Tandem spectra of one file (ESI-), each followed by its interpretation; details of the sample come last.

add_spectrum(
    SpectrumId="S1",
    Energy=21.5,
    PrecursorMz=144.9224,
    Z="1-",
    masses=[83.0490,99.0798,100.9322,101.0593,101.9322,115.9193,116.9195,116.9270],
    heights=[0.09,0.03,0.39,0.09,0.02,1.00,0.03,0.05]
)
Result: Reads as inorganic or metal-containing ion. Estimated probability 0.80. Observed at 26.7 min.

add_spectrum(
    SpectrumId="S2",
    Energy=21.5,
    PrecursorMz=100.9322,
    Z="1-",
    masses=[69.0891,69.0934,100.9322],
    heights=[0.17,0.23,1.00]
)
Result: Reads as inorganic or metal-containing ion. A better scan would help confirm this. Estimated probability 0.77. Observed at 26.7 min.

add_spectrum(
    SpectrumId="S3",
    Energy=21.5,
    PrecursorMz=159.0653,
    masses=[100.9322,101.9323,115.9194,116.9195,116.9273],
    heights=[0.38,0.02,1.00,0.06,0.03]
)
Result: Reads as inorganic or metal-containing ion. Estimated probability 0.80. The spectrum may be mixed. Observed at 26.7 min.

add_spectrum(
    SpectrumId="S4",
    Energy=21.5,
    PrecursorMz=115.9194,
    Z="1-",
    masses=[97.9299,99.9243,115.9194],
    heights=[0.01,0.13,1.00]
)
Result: Reads as inorganic or metal-containing ion. A better scan would help confirm this. Estimated probability 0.78. Observed at 26.7 min.

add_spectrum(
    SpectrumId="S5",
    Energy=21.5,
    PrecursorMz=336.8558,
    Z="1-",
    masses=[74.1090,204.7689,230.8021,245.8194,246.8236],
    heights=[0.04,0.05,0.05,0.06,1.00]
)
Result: Reads as inorganic or metal-containing ion. Estimated probability 0.65. Observed at 26.7 min.

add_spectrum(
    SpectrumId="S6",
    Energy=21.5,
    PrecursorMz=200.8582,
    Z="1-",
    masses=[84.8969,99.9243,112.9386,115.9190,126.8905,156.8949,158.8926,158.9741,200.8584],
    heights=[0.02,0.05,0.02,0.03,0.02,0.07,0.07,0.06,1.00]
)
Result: Reads as inorganic or metal-containing ion. Estimated probability 0.80. Observed at 26.7 min.

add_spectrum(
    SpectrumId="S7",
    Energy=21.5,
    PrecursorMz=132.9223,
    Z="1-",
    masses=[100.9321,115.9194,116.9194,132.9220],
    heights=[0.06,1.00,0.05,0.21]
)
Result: Reads as inorganic or metal-containing ion. A better scan would help confirm this. Estimated probability 0.78. Observed at 26.7 min.

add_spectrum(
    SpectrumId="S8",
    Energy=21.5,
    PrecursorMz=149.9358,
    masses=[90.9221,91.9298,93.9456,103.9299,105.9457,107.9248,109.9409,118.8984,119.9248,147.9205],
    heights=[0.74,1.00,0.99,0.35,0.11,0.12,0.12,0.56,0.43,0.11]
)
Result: Reads as inorganic or metal-containing ion. Estimated probability 0.80. Observed at 26.7 min.

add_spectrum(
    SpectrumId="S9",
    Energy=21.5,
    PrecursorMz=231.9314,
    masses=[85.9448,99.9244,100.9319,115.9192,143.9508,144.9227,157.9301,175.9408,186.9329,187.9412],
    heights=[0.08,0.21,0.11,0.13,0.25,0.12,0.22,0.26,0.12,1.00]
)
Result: Reads as inorganic or metal-containing ion. Estimated probability 0.80. Observed at 26.7 min.

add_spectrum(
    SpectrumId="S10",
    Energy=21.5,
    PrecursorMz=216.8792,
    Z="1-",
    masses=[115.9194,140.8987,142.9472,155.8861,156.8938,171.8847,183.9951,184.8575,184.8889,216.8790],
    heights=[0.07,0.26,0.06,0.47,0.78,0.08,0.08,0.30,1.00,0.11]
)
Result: Reads as inorganic or metal-containing ion. Estimated probability 0.80. Observed at 26.7 min.

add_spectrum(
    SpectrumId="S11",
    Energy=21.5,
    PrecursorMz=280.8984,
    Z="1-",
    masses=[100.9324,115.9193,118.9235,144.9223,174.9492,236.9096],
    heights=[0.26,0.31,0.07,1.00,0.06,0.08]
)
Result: Reads as inorganic or metal-containing ion. Estimated probability 0.80. Observed at 26.7 min.

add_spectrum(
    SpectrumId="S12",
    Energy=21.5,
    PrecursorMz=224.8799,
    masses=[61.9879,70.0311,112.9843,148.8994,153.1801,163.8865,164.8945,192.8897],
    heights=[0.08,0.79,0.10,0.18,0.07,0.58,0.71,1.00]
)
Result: Reads as inorganic or metal-containing ion. Estimated probability 0.80. Observed at 26.7 min.

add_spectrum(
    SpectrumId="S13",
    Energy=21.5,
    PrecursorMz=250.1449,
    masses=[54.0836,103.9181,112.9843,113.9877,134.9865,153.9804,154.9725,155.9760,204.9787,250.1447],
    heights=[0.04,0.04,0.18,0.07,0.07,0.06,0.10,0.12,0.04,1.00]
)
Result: Reads as inorganic or metal-containing ion. Estimated probability 0.80. The spectrum may be mixed. Observed at 26.7 min.

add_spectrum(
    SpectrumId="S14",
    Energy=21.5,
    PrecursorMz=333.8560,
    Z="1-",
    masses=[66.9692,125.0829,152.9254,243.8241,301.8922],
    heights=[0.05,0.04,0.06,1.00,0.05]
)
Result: Reads as inorganic or metal-containing ion. Estimated probability 0.65. Observed at 26.7 min.

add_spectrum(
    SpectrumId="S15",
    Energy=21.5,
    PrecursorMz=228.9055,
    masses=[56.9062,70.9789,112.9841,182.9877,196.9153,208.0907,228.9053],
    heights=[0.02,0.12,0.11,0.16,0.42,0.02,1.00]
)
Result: Reads as inorganic or metal-containing ion. Estimated probability 0.80. Observed at 26.7 min.

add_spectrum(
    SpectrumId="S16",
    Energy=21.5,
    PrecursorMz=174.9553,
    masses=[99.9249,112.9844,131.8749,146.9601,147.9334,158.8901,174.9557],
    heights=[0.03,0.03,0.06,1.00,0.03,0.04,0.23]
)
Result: Reads as inorganic or metal-containing ion. Estimated probability 0.80. Observed at 26.7 min.

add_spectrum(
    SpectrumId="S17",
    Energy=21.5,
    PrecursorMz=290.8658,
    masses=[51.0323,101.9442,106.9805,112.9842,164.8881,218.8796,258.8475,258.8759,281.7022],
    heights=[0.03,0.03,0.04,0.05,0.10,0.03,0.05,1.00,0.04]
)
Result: Reads as inorganic or metal-containing ion. A better scan would help confirm this. Estimated probability 0.78. Observed at 26.7 min.

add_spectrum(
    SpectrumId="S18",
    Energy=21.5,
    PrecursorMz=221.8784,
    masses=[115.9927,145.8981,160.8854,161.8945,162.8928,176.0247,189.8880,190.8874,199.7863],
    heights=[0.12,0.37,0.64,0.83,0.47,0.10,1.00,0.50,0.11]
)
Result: Reads as inorganic or metal-containing ion. Estimated probability 0.80. Observed at 26.7 min.

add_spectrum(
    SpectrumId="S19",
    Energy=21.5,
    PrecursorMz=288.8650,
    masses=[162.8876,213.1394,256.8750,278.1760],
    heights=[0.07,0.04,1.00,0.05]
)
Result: Reads as inorganic or metal-containing ion. Estimated probability 0.65. Observed at 26.7 min.

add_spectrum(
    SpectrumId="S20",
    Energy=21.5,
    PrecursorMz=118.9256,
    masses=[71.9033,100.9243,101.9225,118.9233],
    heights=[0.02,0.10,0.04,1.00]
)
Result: Reads as inorganic or metal-containing ion. A better scan would help confirm this. Estimated probability 0.78. The spectrum may be mixed. Observed at 26.7 min.

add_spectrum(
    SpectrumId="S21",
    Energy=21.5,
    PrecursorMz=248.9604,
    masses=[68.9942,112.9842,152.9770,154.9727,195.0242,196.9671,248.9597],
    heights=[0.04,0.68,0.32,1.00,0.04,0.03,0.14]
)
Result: Reads as inorganic or metal-containing ion. Estimated probability 0.80. Observed at 26.7 min.

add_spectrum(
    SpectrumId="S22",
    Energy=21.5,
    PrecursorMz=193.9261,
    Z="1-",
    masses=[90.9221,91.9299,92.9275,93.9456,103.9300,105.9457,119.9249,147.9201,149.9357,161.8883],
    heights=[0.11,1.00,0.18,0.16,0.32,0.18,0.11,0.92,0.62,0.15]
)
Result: Reads as inorganic or metal-containing ion. Estimated probability 0.80. Observed at 26.8 min.

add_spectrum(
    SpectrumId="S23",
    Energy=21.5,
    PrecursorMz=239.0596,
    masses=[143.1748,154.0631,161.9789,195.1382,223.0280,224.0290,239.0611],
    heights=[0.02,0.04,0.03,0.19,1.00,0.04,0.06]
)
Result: Ranked ion formulas (unconfirmed): C8H15O6S-, score 0.63. The first would be C8H16O6S as [M-H]-. Observed at 26.8 min.

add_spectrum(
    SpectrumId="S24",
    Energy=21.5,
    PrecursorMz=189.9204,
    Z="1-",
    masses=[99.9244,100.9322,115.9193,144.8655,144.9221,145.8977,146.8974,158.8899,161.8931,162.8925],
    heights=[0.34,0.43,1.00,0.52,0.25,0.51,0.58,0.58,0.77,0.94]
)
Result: Reads as inorganic or metal-containing ion. Estimated probability 0.80. Observed at 26.8 min.

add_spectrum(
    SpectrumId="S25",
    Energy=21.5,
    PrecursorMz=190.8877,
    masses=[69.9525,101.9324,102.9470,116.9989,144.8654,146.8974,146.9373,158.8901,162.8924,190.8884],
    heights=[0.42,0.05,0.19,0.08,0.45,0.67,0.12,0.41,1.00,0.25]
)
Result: Reads as inorganic or metal-containing ion. Estimated probability 0.80. The spectrum may be mixed. Observed at 26.8 min.

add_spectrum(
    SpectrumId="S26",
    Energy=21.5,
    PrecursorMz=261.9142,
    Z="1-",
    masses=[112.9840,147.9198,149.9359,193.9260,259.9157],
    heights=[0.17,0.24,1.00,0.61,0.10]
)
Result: Reads as inorganic or metal-containing ion. Estimated probability 0.80. Observed at 26.8 min.

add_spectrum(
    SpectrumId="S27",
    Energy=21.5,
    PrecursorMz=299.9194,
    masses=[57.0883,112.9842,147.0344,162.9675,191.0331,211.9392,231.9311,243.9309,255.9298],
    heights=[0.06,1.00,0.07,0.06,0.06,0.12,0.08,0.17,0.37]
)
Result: Reads as inorganic or metal-containing ion. Estimated probability 0.80. Observed at 26.8 min.

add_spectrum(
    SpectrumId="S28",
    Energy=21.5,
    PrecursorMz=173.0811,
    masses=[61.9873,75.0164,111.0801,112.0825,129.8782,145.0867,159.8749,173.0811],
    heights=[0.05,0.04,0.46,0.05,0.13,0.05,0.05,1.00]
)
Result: Losses from the precursor: CO to 145.0867. Observed at 26.8 min.

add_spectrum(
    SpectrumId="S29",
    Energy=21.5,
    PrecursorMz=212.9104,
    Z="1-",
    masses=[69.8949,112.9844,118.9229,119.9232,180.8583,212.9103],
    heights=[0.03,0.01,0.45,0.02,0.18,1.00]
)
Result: Reads as inorganic or metal-containing ion. Estimated probability 0.80. Observed at 26.8 min.

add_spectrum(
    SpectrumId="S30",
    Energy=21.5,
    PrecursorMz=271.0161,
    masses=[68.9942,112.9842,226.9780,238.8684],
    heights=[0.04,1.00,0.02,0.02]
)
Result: Reads as inorganic or metal-containing ion. Estimated probability 0.80. Observed at 26.8 min.

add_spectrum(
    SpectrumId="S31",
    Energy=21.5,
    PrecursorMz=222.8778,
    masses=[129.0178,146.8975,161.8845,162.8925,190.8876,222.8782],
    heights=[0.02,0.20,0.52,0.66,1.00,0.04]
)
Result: Reads as inorganic or metal-containing ion. Estimated probability 0.80. Observed at 26.8 min.

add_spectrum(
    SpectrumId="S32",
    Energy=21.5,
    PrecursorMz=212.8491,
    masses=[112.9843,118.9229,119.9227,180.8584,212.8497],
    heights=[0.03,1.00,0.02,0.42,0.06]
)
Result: Reads as inorganic or metal-containing ion. Estimated probability 0.80. The spectrum may be mixed. Observed at 26.8 min.

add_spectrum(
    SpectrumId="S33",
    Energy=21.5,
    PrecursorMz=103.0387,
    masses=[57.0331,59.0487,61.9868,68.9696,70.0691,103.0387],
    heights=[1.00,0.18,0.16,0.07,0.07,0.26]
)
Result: Losses from the precursor: CO2 to 59.0487, CH2O2 to 57.0331. Observed at 26.8 min.

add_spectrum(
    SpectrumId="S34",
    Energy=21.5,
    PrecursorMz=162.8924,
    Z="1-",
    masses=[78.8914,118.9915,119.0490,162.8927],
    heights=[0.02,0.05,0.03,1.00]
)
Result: Reads as inorganic or metal-containing ion. A better scan would help confirm this. Estimated probability 0.78. Observed at 26.8 min.

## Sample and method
Species: Solanum lycopersicum
Instrument: Thermo Q Exactive Plus Orbitrap
Study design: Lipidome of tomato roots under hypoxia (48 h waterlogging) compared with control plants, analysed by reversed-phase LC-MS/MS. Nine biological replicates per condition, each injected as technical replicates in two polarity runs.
Sample metadata: extract: isopropanol/chloroform/methanol lipid extraction; material: roots; treatment: hypoxia (48 h waterlogging); strain: Moneymaker; method: C30 reversed phase, negative mode
Study: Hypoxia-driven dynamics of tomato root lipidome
